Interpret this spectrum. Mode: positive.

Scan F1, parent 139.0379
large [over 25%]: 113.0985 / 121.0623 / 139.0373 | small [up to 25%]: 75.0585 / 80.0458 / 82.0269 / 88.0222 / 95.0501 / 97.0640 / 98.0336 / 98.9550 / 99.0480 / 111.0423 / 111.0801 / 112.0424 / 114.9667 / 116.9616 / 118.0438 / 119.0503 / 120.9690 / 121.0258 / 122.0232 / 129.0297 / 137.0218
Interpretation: Mass differences fit CO to 111.0423. By mass alone: 95.0501 C6H7O+. No formula scored well. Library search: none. Retention time: 50 s.

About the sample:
Organism: Homo sapiens
MS platform: maXis
Sample metadata: material: house floor surface swab
Title: Amazon urbanization skin and environmental samples
